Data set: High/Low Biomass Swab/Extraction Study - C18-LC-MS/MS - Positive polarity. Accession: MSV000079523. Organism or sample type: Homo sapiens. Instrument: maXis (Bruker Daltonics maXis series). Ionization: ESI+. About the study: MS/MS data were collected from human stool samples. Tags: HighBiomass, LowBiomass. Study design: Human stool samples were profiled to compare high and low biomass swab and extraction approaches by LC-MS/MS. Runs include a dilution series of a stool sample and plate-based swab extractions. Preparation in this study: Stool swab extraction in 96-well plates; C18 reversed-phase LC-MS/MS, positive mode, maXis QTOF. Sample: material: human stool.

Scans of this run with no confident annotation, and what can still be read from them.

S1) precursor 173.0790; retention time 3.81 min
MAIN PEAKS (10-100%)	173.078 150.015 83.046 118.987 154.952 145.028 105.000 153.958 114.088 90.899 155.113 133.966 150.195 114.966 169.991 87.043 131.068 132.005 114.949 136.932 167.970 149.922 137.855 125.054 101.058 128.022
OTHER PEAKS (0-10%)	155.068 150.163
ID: Neutral losses: H2O to 155.068, C2H2O to 131.068. Small ions: 87.043 C4H7O2+.

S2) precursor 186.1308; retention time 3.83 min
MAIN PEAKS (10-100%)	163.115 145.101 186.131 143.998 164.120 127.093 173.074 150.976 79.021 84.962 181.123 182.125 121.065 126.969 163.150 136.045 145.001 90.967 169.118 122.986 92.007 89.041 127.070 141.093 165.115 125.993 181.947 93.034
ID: Not annotated.

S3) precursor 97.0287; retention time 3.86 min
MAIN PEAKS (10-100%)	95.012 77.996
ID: Tentative composition C5H5O2+.

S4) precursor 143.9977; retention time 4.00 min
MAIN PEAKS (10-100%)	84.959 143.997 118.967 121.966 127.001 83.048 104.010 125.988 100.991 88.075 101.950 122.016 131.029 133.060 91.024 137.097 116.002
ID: Neutral losses: H2O to 125.988, CO to 116.002, C3H6 to 101.950, HNCO to 100.991.

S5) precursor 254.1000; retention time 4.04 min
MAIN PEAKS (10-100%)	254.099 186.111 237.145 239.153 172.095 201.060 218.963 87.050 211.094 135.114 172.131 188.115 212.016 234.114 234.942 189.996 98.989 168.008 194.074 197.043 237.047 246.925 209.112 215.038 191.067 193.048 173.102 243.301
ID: Ion formula C10H17NNaO5+; adduct and structure open. A better scan would help confirm this. Much of the strong signal is not assigned to this ion.

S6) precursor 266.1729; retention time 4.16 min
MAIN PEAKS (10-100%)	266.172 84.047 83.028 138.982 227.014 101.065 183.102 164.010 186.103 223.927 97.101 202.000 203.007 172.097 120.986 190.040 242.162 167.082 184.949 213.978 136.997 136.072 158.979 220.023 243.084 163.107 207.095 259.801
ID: Ion formula C13H25NNaO3+; adduct and structure open. Another ion of the same compound would help confirm this. Much of the strong signal is not assigned to this ion.

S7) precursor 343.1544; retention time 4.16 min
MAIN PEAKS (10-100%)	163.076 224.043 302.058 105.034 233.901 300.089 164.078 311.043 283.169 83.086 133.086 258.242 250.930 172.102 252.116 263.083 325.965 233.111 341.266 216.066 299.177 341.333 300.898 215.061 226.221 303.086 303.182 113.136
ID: Tentative composition C20H23O5+. Much of the strong signal is not assigned to this ion.

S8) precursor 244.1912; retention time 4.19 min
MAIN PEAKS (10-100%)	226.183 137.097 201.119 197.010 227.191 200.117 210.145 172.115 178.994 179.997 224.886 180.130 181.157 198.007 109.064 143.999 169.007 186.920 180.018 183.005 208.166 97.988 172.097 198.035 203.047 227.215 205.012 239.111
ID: Tentative composition C13H26NO3+. Much of the strong signal is not assigned to this ion.

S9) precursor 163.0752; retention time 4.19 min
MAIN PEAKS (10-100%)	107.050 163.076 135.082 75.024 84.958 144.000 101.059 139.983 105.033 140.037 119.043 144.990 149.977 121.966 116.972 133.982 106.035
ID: Tentative composition C10H11O2+.

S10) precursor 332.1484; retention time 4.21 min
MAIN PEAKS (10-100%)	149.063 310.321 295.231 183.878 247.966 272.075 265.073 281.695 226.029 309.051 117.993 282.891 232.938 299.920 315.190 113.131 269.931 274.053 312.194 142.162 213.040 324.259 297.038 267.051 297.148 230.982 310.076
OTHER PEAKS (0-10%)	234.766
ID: Tentative composition C18H22NO5+. A better scan would help confirm this. Much of the strong signal is not assigned to this ion.

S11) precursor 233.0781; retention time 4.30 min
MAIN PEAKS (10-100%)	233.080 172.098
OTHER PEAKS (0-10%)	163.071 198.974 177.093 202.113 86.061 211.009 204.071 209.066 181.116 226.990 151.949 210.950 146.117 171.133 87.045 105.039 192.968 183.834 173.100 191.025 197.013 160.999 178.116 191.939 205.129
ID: Tentative composition C11H14NaO4+. Another ion of the same compound would help confirm this.

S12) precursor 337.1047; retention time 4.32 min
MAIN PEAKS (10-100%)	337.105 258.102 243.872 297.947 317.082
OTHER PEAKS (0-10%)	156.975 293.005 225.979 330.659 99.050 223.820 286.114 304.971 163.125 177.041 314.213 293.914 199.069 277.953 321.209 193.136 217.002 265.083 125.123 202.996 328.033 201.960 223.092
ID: Tentative composition C18H18NaO5+. Another ion of the same compound would help confirm this.

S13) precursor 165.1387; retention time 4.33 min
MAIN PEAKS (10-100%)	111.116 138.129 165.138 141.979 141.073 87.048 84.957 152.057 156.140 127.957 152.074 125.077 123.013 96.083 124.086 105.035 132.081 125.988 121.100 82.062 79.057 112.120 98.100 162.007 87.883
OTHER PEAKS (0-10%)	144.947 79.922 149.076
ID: Tentative composition C10H17N2+. Much of the strong signal is not assigned to this ion.

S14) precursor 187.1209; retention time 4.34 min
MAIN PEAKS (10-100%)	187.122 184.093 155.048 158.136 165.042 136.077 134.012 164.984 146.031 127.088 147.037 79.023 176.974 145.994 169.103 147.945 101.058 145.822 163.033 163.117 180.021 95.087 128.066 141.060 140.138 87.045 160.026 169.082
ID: Tentative composition C10H16N2Na+. Another ion of the same compound would help confirm this. Much of the strong signal is not assigned to this ion.

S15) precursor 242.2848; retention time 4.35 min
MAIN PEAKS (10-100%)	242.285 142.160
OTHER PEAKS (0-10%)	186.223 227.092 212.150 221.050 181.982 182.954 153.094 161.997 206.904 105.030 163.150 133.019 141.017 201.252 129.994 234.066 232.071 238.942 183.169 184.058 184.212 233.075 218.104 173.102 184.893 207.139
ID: Tentatively Tetrabutylammonium, CCCC[N+](CCCC)(CCCC)CCCC (C16H36N, [M]+).

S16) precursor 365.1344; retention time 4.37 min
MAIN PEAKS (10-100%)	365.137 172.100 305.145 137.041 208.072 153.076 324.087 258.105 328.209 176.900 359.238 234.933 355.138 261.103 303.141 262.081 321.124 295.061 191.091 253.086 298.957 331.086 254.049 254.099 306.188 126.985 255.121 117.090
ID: Ion formula C20H22NaO5+; adduct and structure open. Another ion of the same compound would help confirm this. Much of the strong signal is not assigned to this ion.

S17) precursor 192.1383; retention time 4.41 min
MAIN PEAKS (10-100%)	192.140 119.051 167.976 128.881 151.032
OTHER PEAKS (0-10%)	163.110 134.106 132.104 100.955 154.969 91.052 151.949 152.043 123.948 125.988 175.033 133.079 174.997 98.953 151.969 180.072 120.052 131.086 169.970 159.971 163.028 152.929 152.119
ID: Tentative composition C12H18NO+.

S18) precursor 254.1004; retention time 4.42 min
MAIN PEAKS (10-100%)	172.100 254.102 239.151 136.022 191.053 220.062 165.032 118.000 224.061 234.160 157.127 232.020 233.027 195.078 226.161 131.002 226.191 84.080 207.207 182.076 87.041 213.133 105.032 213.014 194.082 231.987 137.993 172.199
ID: Tentative composition C10H17NNaO5+. A better scan would help confirm this. Much of the strong signal is not assigned to this ion.

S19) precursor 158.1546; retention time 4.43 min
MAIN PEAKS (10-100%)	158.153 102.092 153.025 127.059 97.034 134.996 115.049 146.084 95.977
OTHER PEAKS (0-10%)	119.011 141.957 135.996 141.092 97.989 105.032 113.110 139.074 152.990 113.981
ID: Tentative composition C9H20NO+. A better scan would help confirm this.
